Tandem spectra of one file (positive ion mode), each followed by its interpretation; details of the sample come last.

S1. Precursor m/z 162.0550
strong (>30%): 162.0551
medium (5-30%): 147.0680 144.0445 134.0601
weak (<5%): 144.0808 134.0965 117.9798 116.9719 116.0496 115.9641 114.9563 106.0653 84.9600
Ion C9H8NO2+, likely [M+H]+ of C9H7NO2; structure open. Eluted at 4.4 min.

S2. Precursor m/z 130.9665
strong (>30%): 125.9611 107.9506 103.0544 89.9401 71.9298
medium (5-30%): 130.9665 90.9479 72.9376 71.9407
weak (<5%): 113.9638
Reads as iron adduct ion (FeC2H5NO2+). Confidence 0.97. Eluted at 4.2 min.

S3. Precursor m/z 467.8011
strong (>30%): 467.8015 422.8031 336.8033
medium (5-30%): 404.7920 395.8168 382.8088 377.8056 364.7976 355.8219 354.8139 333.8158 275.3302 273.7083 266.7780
Reads as inorganic or metal-containing ion. Confidence 0.80. Eluted at 3.6 min.

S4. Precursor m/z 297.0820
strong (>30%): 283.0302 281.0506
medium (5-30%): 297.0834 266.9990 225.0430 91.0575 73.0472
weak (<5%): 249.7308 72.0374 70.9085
Reads as iron adduct ion (FeC10H25O4S+). Confidence 0.68. Eluted at 3.9 min.

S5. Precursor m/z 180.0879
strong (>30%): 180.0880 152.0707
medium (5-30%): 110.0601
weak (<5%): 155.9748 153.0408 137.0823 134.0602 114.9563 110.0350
Ion formula probably C7H10N5O+. The call may need more than this one scan. Eluted at 3.7 min.

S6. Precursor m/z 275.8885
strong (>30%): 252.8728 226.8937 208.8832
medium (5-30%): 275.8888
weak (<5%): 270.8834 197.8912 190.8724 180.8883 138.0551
Reads as inorganic or metal-containing ion. Confidence 0.80. Eluted at 4.2 min.

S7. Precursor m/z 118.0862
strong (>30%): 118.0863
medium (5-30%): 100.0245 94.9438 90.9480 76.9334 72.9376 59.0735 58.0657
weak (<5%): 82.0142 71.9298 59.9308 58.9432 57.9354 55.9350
Composition C5H12NO2+; not identified further. Eluted at 3.7 min.

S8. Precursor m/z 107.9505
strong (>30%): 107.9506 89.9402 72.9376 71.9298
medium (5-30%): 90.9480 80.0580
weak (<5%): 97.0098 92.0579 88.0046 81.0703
Reads as inorganic or metal-containing ion. Confidence 0.80. Eluted at 4.2 min.

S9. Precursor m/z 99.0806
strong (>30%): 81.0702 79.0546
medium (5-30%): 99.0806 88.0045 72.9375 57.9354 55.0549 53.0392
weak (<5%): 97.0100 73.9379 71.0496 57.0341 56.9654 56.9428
Ion C6H11O+, likely [M+H]+ of C6H10O; structure open. Confidence 0.79. Eluted at 3.8 min.
Assigned peaks: 53.0392: C4H5+; 55.0549: C4H7+; 57.0341: C3H5O+; 71.0496: C4H7O+; 81.0702: C6H9+; 99.0806: precursor

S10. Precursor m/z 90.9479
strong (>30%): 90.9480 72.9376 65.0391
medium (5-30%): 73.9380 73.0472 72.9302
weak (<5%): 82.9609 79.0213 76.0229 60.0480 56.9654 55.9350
Mass differences fit H2O to 72.9376. Formula: undetermined. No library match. Eluted at 4.1 min.

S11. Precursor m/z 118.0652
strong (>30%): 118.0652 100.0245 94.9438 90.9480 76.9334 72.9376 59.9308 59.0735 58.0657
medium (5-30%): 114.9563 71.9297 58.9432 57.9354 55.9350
Ion formula probably C8H8N+. The call may need more than this one scan. Eluted at 4.1 min.

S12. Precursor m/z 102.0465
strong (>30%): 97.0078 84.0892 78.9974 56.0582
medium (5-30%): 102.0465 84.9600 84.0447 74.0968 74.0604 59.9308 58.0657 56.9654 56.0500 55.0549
Formula: undetermined. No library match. Eluted at 4.2 min.

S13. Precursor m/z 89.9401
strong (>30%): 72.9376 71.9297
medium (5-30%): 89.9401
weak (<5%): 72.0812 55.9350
Reads as inorganic or metal-containing ion. Confidence 0.80. Eluted at 3.9 min.

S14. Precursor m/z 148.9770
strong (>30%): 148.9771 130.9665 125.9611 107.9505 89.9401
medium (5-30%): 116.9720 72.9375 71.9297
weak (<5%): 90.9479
Reads as inorganic or metal-containing ion. Confidence 0.80. Eluted at 3.6 min.

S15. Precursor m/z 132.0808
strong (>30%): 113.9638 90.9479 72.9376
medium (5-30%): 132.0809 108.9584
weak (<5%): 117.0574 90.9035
Ion formula probably C9H10N+. Much of the strong signal is not assigned to this ion. Eluted at 3.6 min.

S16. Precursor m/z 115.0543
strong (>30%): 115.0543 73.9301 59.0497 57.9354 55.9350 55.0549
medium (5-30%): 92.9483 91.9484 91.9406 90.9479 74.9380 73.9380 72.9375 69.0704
Formula: undetermined. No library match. Eluted at 3.7 min.

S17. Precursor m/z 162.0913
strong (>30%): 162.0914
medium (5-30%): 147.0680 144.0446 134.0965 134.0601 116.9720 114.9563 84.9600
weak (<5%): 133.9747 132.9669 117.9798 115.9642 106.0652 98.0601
Composition C10H12NO+; not identified further. Eluted at 4.2 min.

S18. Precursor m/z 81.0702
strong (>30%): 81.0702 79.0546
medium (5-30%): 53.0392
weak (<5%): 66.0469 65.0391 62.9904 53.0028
Composition C6H9+; not identified further. Eluted at 3.8 min.

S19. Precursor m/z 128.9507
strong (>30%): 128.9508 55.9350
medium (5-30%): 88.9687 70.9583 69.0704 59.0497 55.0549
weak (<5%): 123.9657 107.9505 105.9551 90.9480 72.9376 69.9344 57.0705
Reads as inorganic or metal-containing ion. Confidence 0.80. Eluted at 3.8 min.

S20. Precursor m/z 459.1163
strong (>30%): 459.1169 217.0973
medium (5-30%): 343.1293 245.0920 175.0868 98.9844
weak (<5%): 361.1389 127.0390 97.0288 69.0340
Ranked ion formulas (unconfirmed): C19H24ClN2O9+ 0.13. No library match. Eluted at 4.3 min.

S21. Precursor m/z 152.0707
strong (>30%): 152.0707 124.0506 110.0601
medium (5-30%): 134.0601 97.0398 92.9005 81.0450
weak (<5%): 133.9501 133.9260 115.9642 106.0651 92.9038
[M+H]+ of C8H9NO2; best candidate, uncertain: Acetaminophen, CC(=O)Nc1ccc(O)cc1. Eluted at 3.8 min.

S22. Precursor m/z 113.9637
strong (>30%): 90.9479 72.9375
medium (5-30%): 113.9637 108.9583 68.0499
Reads as iron adduct ion (FeC2H4NO+). Confidence 0.97. Eluted at 3.9 min.

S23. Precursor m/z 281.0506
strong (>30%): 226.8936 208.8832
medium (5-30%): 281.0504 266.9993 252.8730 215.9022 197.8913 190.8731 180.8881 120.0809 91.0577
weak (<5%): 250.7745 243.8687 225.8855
Reads as inorganic or metal-containing ion. Confidence 0.80. Eluted at 4.4 min.

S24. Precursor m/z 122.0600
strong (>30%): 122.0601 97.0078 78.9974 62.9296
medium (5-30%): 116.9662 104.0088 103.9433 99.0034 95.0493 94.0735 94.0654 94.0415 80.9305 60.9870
Composition C7H8NO+; not identified further. May be an in-source fragment. Eluted at 3.7 min.

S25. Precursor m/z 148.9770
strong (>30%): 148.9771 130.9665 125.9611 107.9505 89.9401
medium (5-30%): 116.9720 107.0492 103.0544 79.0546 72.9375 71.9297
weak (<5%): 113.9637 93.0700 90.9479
Reads as inorganic or metal-containing ion. Confidence 0.80. Eluted at 4.0 min.

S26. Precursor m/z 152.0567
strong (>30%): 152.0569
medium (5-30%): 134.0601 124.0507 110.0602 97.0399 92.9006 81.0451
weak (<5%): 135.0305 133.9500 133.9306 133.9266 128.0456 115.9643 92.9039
Ion formula probably C5H6N5O+. The call may need more than this one scan. Eluted at 4.0 min.

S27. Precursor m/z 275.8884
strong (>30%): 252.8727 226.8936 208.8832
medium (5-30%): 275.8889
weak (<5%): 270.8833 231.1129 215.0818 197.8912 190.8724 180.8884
Reads as inorganic or metal-containing ion. Confidence 0.80. Eluted at 3.7 min.

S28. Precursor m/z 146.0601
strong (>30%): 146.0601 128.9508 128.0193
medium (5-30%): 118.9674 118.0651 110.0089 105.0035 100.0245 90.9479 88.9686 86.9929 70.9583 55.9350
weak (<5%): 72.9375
Ion formula probably C9H8NO+. Much of the strong signal is not assigned to this ion. Eluted at 3.7 min.

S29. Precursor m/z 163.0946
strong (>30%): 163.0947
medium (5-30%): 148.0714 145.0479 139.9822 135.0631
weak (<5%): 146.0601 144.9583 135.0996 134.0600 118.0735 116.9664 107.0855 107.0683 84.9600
Composition C10H12NO+; not identified further. What was isolated is the M+1 isotope of that ion. Eluted at 4.4 min.

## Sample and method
Organism: Caenorhabditis elegans
Instrument: Q Exactive HF
Material: worm body (endo-metabolome)
Genotype: wild type
Strain: N2 (wild type)
Method: positive mode, MS2 top10
Data set: Serotonin biosynthesis and metabolism in C. elegans
Accession: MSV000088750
